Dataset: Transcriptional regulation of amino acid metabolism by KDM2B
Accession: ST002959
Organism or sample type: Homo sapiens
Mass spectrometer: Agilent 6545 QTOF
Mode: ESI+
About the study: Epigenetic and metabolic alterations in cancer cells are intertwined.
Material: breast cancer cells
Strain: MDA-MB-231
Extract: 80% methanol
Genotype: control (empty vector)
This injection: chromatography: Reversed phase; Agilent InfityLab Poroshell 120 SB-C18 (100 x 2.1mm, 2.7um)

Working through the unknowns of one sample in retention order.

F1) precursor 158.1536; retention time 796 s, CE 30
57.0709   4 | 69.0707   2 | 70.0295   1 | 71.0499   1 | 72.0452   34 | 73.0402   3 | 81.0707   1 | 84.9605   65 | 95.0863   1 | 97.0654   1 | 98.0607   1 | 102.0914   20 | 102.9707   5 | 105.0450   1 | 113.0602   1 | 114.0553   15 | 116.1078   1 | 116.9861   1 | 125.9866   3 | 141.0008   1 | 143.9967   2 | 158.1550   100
Ion C9H20NO+, likely [M+H]+ of C9H19NO; structure open.

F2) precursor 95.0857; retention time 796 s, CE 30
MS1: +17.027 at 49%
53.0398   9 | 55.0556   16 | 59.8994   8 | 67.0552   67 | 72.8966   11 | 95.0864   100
Precursor loses C2H4 to 67.0552, C3H6 to 53.0398.

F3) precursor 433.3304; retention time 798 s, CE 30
57.0709   54 = C4H9+ | 69.0707   3 | 71.0863   100 = C5H11+ | 72.0899   4 | 80.0938   3 | 85.1018   63 = C6H13+ | 89.0605   8 | 99.0443   4 | 123.0804   4 | 133.0865   4 | 149.0233   68 = C8H5O3+ | 189.1121   5 = C9H17O4+ | 226.1088   3 | 227.1280   15 = C12H19O4+ | 229.1445   5 = C12H21O4+ | 410.0421   3
Ion C27H45O4+, likely [M+H]+ of C27H44O4; structure open. Likely class: Benzene and substituted derivatives. (p = 0.91).
Structure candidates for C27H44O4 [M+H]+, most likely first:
- CC(C)CCCCCCCOC(=O)c1ccccc1C(=O)OCCCCCCC(C)C 0.14
- 2-O-decyl 1-O-nonyl benzene-1,2-dicarboxylate, CCCCCCCCCCOC(=O)c1ccccc1C(=O)OCCCCCCCCC 0.09
- none of these 0.77

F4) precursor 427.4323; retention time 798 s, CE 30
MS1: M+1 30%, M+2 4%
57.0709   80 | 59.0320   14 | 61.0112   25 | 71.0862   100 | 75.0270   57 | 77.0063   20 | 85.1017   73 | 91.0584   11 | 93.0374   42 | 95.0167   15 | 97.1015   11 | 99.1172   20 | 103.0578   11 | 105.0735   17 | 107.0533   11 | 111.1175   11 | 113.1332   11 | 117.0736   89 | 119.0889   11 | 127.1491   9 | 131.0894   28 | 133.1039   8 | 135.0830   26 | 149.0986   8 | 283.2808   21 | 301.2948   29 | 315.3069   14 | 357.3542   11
Low-mass fragments fit 127.1491 C9H19+, 113.1332 C8H17+, 111.1175 C8H15+, 99.1172 C7H15+, 97.1015 C7H13+, 85.1017 C6H13+, 71.0862 C5H11+.

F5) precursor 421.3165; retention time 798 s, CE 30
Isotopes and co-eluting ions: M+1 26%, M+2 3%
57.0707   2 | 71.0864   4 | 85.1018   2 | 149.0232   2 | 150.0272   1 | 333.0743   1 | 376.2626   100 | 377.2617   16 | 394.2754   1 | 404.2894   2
Tentative composition C23H41N4O3+.

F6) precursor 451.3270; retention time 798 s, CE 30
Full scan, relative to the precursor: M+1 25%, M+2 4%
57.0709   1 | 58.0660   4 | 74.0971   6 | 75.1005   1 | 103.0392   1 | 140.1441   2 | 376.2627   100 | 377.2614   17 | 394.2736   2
Formula candidates: C24H43N4O4+, score 0.52. If right, neutral C24H42N4O4, [M+H]+. If C24H43N4O4+: peaks explained: 74.0971 C4H12N+, 58.0660 C3H8N+.

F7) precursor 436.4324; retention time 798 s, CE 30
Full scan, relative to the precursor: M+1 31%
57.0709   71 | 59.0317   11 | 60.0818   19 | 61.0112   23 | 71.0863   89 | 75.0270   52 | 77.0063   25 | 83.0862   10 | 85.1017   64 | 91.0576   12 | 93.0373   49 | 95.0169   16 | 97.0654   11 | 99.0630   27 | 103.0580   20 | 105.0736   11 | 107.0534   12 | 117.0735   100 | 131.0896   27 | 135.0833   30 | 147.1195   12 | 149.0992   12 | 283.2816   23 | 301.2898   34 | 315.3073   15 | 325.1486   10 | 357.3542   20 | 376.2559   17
Low-mass fragments fit 97.0654 C6H9O+, 85.1017 C6H13+, 83.0862 C6H11+, 71.0863 C5H11+.

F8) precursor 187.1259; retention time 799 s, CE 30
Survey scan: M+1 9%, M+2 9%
55.0552   2 | 59.9909   2 | 67.0552   4 | 69.0707   3 | 69.9880   8 | 81.0707   3 | 83.0863   17 = C6H11+ | 88.0223   100 = C3H6NS+ | 90.9037   2 | 95.0863   5 = C7H11+ | 105.0481   3 | 109.1017   7 = C8H13+ | 116.9525   4 | 117.9594   3 | 118.9671   3 | 119.9752   5 | 122.9304   9 | 123.1179   2 | 127.1112   2 | 129.0552   3 | 140.9409   6 | 142.0693   5 = C7H12NS+ | 145.9552   2 | 152.1070   2 | 159.0815   2 | 163.9658   2 | 170.1156   2 | 187.1274   85 = C9H19N2S+ precursor
Tentatively 3-cyclohexyl-1,1-dimethylthiourea, CN(C)C(=S)NC1CCCCC1 (C9H18N2S, [M+H]+). (p = 0.60).
Structure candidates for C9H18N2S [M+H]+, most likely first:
- 3-cyclohexyl-1,1-dimethylthiourea, CN(C)C(=S)NC1CCCCC1 0.60
- none of these 0.40
